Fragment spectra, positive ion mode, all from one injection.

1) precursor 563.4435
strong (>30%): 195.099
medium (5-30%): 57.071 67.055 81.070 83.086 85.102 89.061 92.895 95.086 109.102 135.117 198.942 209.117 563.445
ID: Fragment formulas: 195.099 C9H16NaO3+, 57.071 C4H9+. Best ion formula, uncertain: C36H60NaO3+. (p = 0.61). Eluted at 21.3 min.
Chance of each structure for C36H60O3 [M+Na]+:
  CC(C)CCCC(C)C1CCC2C3CC=C4CC(OC(=O)CCCCCCCC=O)CCC4(C)C3CCC12C: 33%
  CC(=O)CCCCCCC(=O)OC1CCC2(C)C(=CCC3C2CCC2(C)C(C(C)CCCC(C)C)CCC32)C1: 7%
  something else: 60%

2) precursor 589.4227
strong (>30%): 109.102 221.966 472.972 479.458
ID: Best ion formula, uncertain: C32H62O7P+. Eluted at 21.3 min.

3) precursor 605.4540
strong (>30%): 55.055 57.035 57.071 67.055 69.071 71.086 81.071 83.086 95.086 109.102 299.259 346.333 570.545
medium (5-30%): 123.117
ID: By mass alone: 95.086 C7H11+, 83.086 C6H11+, 81.071 C6H9+. Formula: undetermined. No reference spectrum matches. Eluted at 21.3 min.

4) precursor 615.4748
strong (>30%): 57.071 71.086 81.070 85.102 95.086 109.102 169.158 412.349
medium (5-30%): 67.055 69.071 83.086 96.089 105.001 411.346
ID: By mass alone: 95.086 C7H11+, 85.102 C6H13+, 81.070 C6H9+. Formula: undetermined. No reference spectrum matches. Eluted at 21.3 min.

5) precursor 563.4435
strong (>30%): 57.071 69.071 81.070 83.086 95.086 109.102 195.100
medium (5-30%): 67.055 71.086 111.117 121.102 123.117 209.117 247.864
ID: Ion C36H60NaO3+, likely [M+Na]+ of C36H60O3; structure open. Likely class: Steroids and steroid derivatives. A better scan would help confirm this. (p = 0.73). Eluted at 21.3 min.
Chance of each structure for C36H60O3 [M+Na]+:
  CC(=O)CCCCCCC(=O)OC1CCC2(C)C(=CCC3C2CCC2(C)C(C(C)CCCC(C)C)CCC32)C1: 12%
  CC(C)CCCC(C)C1CCC2C3CC=C4CC(OC(=O)CCCCCCCC=O)CCC4(C)C3CCC12C: 11%
  something else: 77%

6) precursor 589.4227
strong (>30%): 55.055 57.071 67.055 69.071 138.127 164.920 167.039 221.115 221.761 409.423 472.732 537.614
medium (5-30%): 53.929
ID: Best ion formula, uncertain: C32H62O7P+. A better scan would help confirm this. Eluted at 21.3 min.

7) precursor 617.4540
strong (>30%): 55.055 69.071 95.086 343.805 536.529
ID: Fragments: 95.086 C7H11+, 69.071 C5H9+, 55.055 C4H7+. Tentatively the lipid PA 31:0 (C34H67O8P, [M+H-H2O]+). (p = 0.54). Eluted at 21.4 min.

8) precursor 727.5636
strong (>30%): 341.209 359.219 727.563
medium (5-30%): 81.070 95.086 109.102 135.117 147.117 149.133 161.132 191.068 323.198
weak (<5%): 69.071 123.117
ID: Fragment formulas: 109.102 C8H13+, 95.086 C7H11+. Best ion formula, uncertain: C47H76NaO4+. Eluted at 21.4 min.

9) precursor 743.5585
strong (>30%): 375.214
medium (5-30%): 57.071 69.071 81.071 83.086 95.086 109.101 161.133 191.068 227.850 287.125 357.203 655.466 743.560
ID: Best ion formula, uncertain: C47H76NaO5+. Eluted at 21.4 min.

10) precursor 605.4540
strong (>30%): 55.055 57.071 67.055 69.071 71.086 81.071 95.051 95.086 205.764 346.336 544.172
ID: Best ion formula, uncertain: C33H66O7P+. Another ion of the same compound would help confirm this. (p = 0.50). Eluted at 21.4 min.

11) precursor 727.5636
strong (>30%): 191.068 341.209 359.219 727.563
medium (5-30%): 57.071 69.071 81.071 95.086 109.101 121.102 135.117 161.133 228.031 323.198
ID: Fragment formulas: 191.068 C9H12NaO3+, 95.086 C7H11+. Best ion formula, uncertain: C47H76NaO4+. Eluted at 21.5 min.

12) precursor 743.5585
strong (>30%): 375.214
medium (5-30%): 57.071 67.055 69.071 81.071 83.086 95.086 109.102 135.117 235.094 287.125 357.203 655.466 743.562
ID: By mass alone: 109.102 C8H13+, 95.086 C7H11+. Formula: undetermined. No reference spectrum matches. Eluted at 21.5 min.

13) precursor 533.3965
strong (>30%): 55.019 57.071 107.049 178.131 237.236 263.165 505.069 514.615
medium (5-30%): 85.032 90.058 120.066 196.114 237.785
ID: By mass alone: 120.066 C4H10NO3+, 107.049 C7H7O+. Formula: undetermined. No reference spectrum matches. Eluted at 21.5 min.

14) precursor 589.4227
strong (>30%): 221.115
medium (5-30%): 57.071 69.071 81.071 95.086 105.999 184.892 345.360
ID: Best ion formula, uncertain: C32H62O7P+. A better scan would help confirm this. Much of the strong signal is not assigned to this ion. Eluted at 21.5 min.

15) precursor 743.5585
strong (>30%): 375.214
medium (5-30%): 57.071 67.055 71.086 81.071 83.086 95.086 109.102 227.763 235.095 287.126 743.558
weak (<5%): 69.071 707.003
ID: By mass alone: 109.102 C8H13+, 95.086 C7H11+, 83.086 C6H11+. Formula: undetermined. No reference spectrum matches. Eluted at 21.5 min.

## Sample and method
Source: Homo sapiens
Mass spectrometer: Q Exactive Plus
Study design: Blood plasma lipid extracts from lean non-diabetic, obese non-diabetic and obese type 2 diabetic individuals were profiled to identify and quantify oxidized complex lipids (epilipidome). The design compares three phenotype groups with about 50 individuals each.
Clinical group: lean, no diabetes
Material: blood plasma
Extract: MTBE/methanol
Project: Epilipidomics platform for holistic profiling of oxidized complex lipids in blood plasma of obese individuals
